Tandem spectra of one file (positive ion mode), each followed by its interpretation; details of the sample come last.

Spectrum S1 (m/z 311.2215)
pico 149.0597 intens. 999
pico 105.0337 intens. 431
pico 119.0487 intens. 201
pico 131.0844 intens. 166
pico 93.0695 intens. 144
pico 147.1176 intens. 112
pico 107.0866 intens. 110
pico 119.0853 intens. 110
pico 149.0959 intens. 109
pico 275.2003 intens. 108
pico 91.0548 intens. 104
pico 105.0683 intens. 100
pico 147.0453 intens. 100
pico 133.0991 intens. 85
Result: The ion is C18H31O4+. This scan alone may not settle the call. (p = 0.97). Elutes at 5.5 min.

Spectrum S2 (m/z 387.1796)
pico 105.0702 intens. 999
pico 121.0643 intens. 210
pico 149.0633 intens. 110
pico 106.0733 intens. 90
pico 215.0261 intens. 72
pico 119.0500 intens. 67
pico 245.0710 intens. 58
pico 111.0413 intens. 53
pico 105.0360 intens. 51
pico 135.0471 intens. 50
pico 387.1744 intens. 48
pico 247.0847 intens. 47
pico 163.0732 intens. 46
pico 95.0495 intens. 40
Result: Ion C22H27O6+, likely [M+H]+ of C22H26O6; structure open. (p = 0.88). Elutes at 5.3 min.
Chance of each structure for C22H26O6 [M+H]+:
  Cc1ccc(C2OC3COC(c4ccc(C)cc4)OC3C(C(O)CO)O2)cc1 0.51
  Cc1ccc(C2OCC(C3OC(c4ccc(C)cc4)OC3C(O)CO)O2)cc1 0.05
  Cc1ccc(C2OCC(C(O)C(O)C3COC(c4ccc(C)cc4)O3)O2)cc1 0.04
  other 0.40

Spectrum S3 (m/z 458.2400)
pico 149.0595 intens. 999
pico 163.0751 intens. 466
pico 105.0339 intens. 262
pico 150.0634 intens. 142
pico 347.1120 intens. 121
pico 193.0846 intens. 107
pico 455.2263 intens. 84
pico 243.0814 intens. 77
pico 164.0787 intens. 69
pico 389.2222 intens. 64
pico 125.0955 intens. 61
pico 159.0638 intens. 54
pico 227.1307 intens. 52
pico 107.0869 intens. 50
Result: Ion C22H36NO9+, likely [M+NH4]+ of C22H32O9; structure open. Likely class: Benzene and substituted derivatives. This scan alone may not settle the call. (p = 0.87). Elutes at 5.4 min.

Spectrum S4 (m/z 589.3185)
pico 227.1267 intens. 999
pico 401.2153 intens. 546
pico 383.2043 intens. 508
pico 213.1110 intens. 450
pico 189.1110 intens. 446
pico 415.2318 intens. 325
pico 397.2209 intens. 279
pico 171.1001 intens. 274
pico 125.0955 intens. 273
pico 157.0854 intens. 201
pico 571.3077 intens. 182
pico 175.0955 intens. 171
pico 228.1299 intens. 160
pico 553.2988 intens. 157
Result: Best ion formula, uncertain: C29H49O12+. Elutes at 5.6 min.

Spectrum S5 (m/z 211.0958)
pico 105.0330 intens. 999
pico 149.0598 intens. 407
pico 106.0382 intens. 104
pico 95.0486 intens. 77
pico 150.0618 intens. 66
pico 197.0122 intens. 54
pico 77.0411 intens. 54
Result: Likely 2-(2-Hydroxyethoxy)ethyl benzoate, O=C(OCCOCCO)c1ccccc1 (C11H14O4, [M+H]+). Likely class: Benzene and substituted derivatives. (p = 0.75). Elutes at 5.6 min.
Chance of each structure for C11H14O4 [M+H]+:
  2-(2-Hydroxyethoxy)ethyl benzoate, O=C(OCCOCCO)c1ccccc1 0.75
  other 0.25

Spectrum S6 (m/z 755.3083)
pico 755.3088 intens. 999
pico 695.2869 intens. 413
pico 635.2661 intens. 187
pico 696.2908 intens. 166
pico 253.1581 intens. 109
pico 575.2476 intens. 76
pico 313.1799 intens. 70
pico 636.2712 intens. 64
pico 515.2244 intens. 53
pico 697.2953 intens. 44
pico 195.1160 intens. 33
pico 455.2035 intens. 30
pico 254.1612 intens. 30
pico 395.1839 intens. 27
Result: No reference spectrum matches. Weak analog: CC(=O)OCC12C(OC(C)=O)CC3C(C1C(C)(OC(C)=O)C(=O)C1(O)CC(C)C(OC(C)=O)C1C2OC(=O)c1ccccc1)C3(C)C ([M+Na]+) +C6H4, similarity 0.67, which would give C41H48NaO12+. Formula: undetermined. Precursor loses C2H4O2 to 695.2869, C6H12O6 to 575.2476. Elutes at 5.5 min.

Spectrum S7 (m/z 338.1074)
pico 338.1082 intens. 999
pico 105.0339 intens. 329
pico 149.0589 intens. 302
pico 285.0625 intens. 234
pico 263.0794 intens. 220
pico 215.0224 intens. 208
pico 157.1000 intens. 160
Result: Likely Diethylene glycol dibenzoate, O=C(OCCOCCOC(=O)c1ccccc1)c1ccccc1 (C18H18O5, [M+Na]+). The selected precursor is its M+1 isotope peak. (p = 0.75). Elutes at 5.4 min.

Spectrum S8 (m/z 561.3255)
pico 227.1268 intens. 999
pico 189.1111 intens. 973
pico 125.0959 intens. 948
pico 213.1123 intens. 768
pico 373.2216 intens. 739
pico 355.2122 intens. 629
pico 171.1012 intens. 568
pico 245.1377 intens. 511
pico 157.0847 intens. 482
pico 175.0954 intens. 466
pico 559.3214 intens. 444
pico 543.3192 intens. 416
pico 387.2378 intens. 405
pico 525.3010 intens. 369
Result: Best ion formula, uncertain: C28H49O11+. Elutes at 5.6 min.

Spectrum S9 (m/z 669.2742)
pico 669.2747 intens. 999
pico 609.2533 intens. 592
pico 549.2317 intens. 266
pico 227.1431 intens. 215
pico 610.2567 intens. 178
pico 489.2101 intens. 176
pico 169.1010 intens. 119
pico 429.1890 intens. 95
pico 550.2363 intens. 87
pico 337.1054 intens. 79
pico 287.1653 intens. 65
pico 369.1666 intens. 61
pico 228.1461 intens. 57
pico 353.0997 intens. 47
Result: Best ion formula, uncertain: C30H46NaO15+. This scan alone may not settle the call. (p = 0.72). Elutes at 5.3 min.

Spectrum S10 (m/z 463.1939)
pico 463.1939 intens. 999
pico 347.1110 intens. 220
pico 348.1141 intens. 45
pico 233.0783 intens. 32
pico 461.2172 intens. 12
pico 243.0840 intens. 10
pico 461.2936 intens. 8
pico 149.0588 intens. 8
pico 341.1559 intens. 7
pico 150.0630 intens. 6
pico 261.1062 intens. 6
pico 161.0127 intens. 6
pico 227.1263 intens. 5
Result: Ion C22H32NaO9+, likely [M+Na]+ of C22H32O9; structure open. (p = 0.87). Elutes at 5.4 min.

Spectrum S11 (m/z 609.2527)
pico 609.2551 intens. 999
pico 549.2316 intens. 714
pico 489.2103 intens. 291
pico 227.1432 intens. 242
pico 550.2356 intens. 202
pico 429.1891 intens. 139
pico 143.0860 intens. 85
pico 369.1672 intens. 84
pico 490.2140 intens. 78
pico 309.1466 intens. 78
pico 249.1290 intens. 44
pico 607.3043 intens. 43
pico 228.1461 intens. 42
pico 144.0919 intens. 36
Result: Ion C28H42NaO13+, likely [M+Na]+ of C28H42O13; structure open. This scan alone may not settle the call. (p = 0.90). Elutes at 5.3 min.

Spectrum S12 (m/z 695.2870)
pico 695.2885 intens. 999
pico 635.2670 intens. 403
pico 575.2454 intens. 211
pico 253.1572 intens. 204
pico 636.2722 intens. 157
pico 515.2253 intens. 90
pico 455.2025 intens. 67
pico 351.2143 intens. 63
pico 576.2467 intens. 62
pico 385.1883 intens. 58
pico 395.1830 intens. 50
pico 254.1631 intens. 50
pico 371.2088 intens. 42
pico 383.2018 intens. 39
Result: Best ion formula, uncertain: C32H48NaO15+. (p = 0.58). Elutes at 5.5 min.

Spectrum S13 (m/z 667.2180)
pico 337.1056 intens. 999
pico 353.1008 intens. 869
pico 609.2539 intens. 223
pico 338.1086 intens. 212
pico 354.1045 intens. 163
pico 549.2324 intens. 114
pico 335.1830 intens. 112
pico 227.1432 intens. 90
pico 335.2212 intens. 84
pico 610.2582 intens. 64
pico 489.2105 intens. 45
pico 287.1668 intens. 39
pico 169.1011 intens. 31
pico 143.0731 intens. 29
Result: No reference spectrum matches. Candidate ion formulas, none certain: C38H35O11+ (89% of fragment height). Elutes at 5.3 min.

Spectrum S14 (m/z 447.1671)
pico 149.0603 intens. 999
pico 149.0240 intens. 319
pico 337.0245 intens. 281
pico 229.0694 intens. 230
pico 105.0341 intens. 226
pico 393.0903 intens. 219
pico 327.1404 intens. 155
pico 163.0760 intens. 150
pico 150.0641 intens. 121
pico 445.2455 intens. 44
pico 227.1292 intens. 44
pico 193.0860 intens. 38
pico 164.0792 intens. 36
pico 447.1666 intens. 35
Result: Best ion formula, uncertain: C23H27O9+. (p = 0.61). Elutes at 5.2 min.
Chance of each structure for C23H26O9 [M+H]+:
  O=C(OCCOCCOCCOCCOC(=O)c1ccccc1C(=O)O)c1ccccc1 (in silico) 0.15
  other 0.85

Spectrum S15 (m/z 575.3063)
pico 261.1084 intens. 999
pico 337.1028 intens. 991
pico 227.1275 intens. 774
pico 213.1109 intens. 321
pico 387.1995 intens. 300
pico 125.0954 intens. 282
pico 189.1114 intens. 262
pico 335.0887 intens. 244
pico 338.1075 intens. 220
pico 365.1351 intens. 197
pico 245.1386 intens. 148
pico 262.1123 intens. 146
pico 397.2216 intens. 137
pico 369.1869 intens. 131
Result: Best ion formula, uncertain: C28H47O12+. This scan alone may not settle the call. Much of the strong signal is not assigned to this ion. Elutes at 5.5 min.

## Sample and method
Organism or sample type: Homo sapiens
Mass spectrometer: maXis
Preparation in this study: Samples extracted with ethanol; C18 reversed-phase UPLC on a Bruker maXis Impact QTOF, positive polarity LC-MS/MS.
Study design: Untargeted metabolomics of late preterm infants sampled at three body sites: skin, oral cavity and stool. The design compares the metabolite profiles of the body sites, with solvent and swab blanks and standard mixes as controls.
Clinical group: healthy late preterm infant
Material: feces
Method: C18 RP-UPLC maXis Impact positive mode
